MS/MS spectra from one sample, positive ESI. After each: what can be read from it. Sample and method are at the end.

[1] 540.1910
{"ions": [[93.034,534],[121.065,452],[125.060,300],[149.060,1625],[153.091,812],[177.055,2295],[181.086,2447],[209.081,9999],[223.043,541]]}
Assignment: Ion formula probably C25H34NO10S+. Another ion of the same compound would help confirm this. (p = 0.78). Elutes at 4.3 min.

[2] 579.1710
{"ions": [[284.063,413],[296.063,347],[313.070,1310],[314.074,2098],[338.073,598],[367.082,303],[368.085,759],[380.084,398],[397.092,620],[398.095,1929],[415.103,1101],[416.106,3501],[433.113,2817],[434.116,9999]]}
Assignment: Ion formula C27H31O14+; adduct and structure open. Much of the strong signal is not assigned to this ion. Elutes at 4.4 min.

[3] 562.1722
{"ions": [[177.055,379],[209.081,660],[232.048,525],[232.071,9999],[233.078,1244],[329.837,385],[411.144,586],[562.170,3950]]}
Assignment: Assigned ions: 233.078 C11H14NaO4+, 209.081 C11H13O4+. C25H33NNaO10S+; most likely C25H33NO10S as [M+Na]+. No structure assigned. (p = 0.80). Elutes at 4.3 min.
Candidates for C25H33NO10S [M+Na]+, with the chance of each: COc1cc(C(SCC(N)C(=O)O)C(CO)Oc2c(OC)cc(C=CCO)cc2OC)cc(OC)c1O (in silico): 0.15 | other: 0.85

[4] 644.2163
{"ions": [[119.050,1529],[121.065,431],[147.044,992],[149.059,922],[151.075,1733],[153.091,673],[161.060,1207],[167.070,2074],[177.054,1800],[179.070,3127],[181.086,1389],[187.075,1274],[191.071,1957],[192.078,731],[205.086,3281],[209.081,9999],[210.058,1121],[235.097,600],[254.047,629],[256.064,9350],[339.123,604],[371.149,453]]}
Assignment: Fragments: 256.064 C11H14NO4S+, 209.081 C11H13O4+. Ion formula probably C32H38NO11S+. (p = 0.50). Elutes at 4.4 min.

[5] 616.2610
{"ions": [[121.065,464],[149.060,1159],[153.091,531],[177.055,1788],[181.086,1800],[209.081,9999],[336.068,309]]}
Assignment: Peaks explained: 209.081 C11H13O4+, 181.086 C10H13O3+, 177.055 C10H9O3+, 149.060 C9H9O2+. [M+NH4]+ of C28H38O14; a weak lead is COc1cc(C=CCO)cc(OC)c1OC(CO)C(O)c1cc(OC)c(OC2OC(CO)C(O)C(O)C2O)c(OC)c1 or something close to it. (p = 0.52). Elutes at 4.3 min.
Candidates for C28H38O14 [M+NH4]+, with the chance of each: COc1cc(C=CCO)cc(OC)c1OC(CO)C(O)c1cc(OC)c(OC2OC(CO)C(O)C(O)C2O)c(OC)c1: 0.11 | COc1cc(C(O)C(COC2OC(CO)C(O)C(O)C2O)Oc2c(OC)cc(C=CCO)cc2OC)cc(OC)c1O: 0.09 | COc1cc(C(O)C(CO)Oc2c(OC)cc(C=CCOC3OC(CO)C(O)C(O)C3O)cc2OC)cc(OC)c1O: 0.04 | COc1cc(C(O)C(COC2C(O)OC(CO)C(O)C2O)Oc2c(OC)cc(C=CCO)cc2OC)cc(OC)c1O: 0.03 | other: 0.73

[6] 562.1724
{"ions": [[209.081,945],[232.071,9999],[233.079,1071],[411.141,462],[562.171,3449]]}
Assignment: Peaks explained: 233.079 C11H14NaO4+, 209.081 C11H13O4+. C25H33NNaO10S+; most likely C25H33NO10S as [M+Na]+. No structure assigned. (p = 0.80). Elutes at 4.3 min.
Candidates for C25H33NO10S [M+Na]+, with the chance of each: COc1cc(C(SCC(N)C(=O)O)C(CO)Oc2c(OC)cc(C=CCO)cc2OC)cc(OC)c1O (in silico): 0.15 | other: 0.85

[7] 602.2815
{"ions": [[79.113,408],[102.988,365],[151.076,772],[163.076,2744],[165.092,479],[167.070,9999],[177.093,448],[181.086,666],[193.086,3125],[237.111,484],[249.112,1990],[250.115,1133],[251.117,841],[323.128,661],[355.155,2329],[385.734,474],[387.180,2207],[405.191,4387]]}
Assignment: Fragment formulas: 405.191 C22H29O7+, 167.070 C9H11O3+. [M+NH4]+ of C28H40O13; a weak lead is COc1cc(CC(CO)C(COC2OC(CO)C(O)C(O)C2O)Cc2cc(OC)c(O)c(OC)c2)cc(OC)c1O or something close to it. (p = 0.51). Elutes at 4.3 min.
Candidates for C28H40O13 [M+NH4]+, with the chance of each: COc1cc(CC(CO)C(COC2OC(CO)C(O)C(O)C2O)Cc2cc(OC)c(O)c(OC)c2)cc(OC)c1O: 0.23 | COCC(Cc1cc(OC)c(O)c(OC)c1)C(COC1OC(CO)C(O)C(O)C1O)Cc1cc(O)c(O)c(OC)c1: 0.04 | COc1cc(CC(CO)C(CO)Cc2cc(OC)c(OC3OC(CO)C(O)C(O)C3O)c(OC)c2)cc(OC)c1O: 0.03 | other: 0.70

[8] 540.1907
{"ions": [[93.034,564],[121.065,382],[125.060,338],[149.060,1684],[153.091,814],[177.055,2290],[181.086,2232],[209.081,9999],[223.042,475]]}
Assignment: Ion formula probably C25H34NO10S+. Another ion of the same compound would help confirm this. (p = 0.78). Elutes at 4.2 min.

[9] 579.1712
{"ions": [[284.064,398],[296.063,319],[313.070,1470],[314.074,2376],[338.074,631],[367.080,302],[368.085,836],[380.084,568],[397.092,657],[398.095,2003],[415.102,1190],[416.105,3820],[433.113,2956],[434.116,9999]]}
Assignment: Peaks explained: 433.113 C21H21O10+, 415.102 C21H19O9+, 313.070 C17H13O6+. Ion formula C27H31O14+; adduct and structure open. Much of the strong signal is not assigned to this ion. Elutes at 4.4 min.

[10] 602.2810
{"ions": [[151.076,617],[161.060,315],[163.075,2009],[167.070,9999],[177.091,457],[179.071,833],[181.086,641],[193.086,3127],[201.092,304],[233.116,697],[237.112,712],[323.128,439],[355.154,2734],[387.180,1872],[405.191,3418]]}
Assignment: Fragment formulas: 405.191 C22H29O7+, 193.086 C11H13O3+, 167.070 C9H11O3+, 163.075 C10H11O2+. [M+NH4]+ of C28H40O13; a weak lead is COc1cc(CC(CO)C(COC2OC(CO)C(O)C(O)C2O)Cc2cc(OC)c(O)c(OC)c2)cc(OC)c1O or something close to it. (p = 0.51). Elutes at 4.3 min.
Candidates for C28H40O13 [M+NH4]+, with the chance of each: COc1cc(CC(CO)C(COC2OC(CO)C(O)C(O)C2O)Cc2cc(OC)c(O)c(OC)c2)cc(OC)c1O: 0.23 | COCC(Cc1cc(OC)c(O)c(OC)c1)C(COC1OC(CO)C(O)C(O)C1O)Cc1cc(O)c(O)c(OC)c1: 0.04 | COc1cc(CC(CO)C(CO)Cc2cc(OC)c(OC3OC(CO)C(O)C(O)C3O)c(OC)c2)cc(OC)c1O: 0.03 | other: 0.70

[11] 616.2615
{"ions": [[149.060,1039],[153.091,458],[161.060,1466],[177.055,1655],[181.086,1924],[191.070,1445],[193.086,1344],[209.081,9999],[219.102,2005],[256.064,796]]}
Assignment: Fragments: 219.102 C13H15O3+, 209.081 C11H13O4+, 181.086 C10H13O3+. [M+NH4]+ of C28H38O14; a weak lead is COc1cc(C=CCO)cc(OC)c1OC(CO)C(O)c1cc(OC)c(OC2OC(CO)C(O)C(O)C2O)c(OC)c1 or something close to it. (p = 0.52). Elutes at 4.3 min.
Candidates for C28H38O14 [M+NH4]+, with the chance of each: COc1cc(C=CCO)cc(OC)c1OC(CO)C(O)c1cc(OC)c(OC2OC(CO)C(O)C(O)C2O)c(OC)c1: 0.11 | COc1cc(C(O)C(COC2OC(CO)C(O)C(O)C2O)Oc2c(OC)cc(C=CCO)cc2OC)cc(OC)c1O: 0.09 | COc1cc(C(O)C(CO)Oc2c(OC)cc(C=CCOC3OC(CO)C(O)C(O)C3O)cc2OC)cc(OC)c1O: 0.04 | COc1cc(C(O)C(COC2C(O)OC(CO)C(O)C2O)Oc2c(OC)cc(C=CCO)cc2OC)cc(OC)c1O: 0.03 | other: 0.73

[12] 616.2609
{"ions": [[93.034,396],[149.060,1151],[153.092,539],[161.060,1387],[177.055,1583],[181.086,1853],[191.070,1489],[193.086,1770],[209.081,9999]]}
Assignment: Assigned ions: 209.081 C11H13O4+, 193.086 C11H13O3+, 181.086 C10H13O3+. [M+NH4]+ of C28H38O14; a weak lead is COc1cc(C=CCO)cc(OC)c1OC(CO)C(O)c1cc(OC)c(OC2OC(CO)C(O)C(O)C2O)c(OC)c1 or something close to it. Likely class: Lignan glycosides. (p = 0.52). Elutes at 4.2 min.
Candidates for C28H38O14 [M+NH4]+, with the chance of each: COc1cc(C=CCO)cc(OC)c1OC(CO)C(O)c1cc(OC)c(OC2OC(CO)C(O)C(O)C2O)c(OC)c1: 0.11 | COc1cc(C(O)C(COC2OC(CO)C(O)C(O)C2O)Oc2c(OC)cc(C=CCO)cc2OC)cc(OC)c1O: 0.09 | COc1cc(C(O)C(CO)Oc2c(OC)cc(C=CCOC3OC(CO)C(O)C(O)C3O)cc2OC)cc(OC)c1O: 0.04 | COc1cc(C(O)C(COC2C(O)OC(CO)C(O)C2O)Oc2c(OC)cc(C=CCO)cc2OC)cc(OC)c1O: 0.03 | other: 0.73

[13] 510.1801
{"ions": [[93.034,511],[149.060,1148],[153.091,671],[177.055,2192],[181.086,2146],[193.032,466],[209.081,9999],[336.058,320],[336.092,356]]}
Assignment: Ion formula probably C24H32NO9S+. A better scan would help confirm this. (p = 0.76). Elutes at 4.3 min.

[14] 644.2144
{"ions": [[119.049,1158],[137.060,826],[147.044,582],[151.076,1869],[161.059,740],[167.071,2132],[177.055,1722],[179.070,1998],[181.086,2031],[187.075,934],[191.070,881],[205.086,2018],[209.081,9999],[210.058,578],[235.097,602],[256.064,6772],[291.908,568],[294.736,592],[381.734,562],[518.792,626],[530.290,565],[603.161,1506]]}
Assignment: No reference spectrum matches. Ranked ion formulas (unconfirmed): C23H38N3O18+ 0.18. Elutes at 4.4 min.

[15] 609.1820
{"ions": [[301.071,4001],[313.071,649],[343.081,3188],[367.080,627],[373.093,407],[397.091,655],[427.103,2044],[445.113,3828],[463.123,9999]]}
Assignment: Assigned ions: 463.123 C22H23O11+, 445.113 C22H21O10+, 427.103 C22H19O9+, 397.091 C21H17O8+, 343.081 C18H15O7+, 301.071 C16H13O6+. [M+H]+ of C28H32O15; a weak lead is COc1cc(-c2cc(=O)c3c(O)c(C4OC(CO)C(O)C(O)C4OC4OC(C)C(O)C(O)C4O)c(O)cc3o2)ccc1O or something close to it. (p = 0.52). Elutes at 4.4 min.

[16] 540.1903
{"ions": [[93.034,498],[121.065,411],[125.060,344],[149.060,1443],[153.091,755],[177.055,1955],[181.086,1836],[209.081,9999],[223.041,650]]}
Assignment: Ion formula probably C25H34NO10S+. Another ion of the same compound would help confirm this. (p = 0.78). Elutes at 4.3 min.

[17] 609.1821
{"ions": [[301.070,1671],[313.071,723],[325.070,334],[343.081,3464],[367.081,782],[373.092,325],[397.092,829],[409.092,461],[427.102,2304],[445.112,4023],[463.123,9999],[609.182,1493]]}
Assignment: Fragments: 463.123 C22H23O11+, 445.112 C22H21O10+, 427.102 C22H19O9+, 343.081 C18H15O7+. [M+H]+ of C28H32O15; a weak lead is COc1cc(-c2cc(=O)c3c(O)c(C4OC(CO)C(O)C(O)C4OC4OC(C)C(O)C(O)C4O)c(O)cc3o2)ccc1O or something close to it. (p = 0.52). Elutes at 4.5 min.

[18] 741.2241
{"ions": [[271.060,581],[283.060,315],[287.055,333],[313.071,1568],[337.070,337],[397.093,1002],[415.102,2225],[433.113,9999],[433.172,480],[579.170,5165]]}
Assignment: Fragment formulas: 579.170 C27H31O14+, 433.113 C21H21O10+, 415.102 C21H19O9+. Likely CC1OC(OC2C(c3c(O)cc(OC4OC(CO)C(O)C(O)C4O)c4c(=O)cc(-c5ccc(O)cc5)oc34)OC(CO)C(O)C2O)C(O)C(O)C1O or a close isomer (C33H40O19, [M+H]+). Likely class: Flavonoids. (p = 0.76). Elutes at 4.2 min.

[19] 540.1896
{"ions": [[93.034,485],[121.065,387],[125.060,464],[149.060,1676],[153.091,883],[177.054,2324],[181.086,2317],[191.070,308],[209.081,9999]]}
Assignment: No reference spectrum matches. Ranked ion formulas (unconfirmed): C28H30NO10+ 0.13. Elutes at 4.4 min.

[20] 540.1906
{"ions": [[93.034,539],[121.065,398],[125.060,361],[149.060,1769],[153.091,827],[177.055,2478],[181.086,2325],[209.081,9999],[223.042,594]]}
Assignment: Ion formula probably C25H34NO10S+. Another ion of the same compound would help confirm this. (p = 0.78). Elutes at 4.3 min.

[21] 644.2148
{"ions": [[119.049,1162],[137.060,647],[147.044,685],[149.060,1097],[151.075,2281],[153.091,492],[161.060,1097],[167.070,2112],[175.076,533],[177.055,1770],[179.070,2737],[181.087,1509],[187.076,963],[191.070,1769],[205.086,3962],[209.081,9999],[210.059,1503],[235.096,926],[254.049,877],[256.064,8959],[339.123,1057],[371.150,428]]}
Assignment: Ion formula probably C32H38NO11S+. (p = 0.50). Elutes at 4.3 min.

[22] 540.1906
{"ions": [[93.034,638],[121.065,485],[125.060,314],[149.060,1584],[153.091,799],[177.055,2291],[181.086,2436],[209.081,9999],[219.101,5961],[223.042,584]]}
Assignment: Ion formula probably C25H34NO10S+. Another ion of the same compound would help confirm this. (p = 0.78). Elutes at 4.3 min.

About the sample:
Sample origin: Piper nigrum
Mass spectrometer: Orbitrap Fusion
Study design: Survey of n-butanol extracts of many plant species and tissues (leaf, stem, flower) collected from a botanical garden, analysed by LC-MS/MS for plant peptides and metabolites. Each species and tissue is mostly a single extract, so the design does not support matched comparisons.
Material: leaf
Setting: botanical garden, adult live plants
Title: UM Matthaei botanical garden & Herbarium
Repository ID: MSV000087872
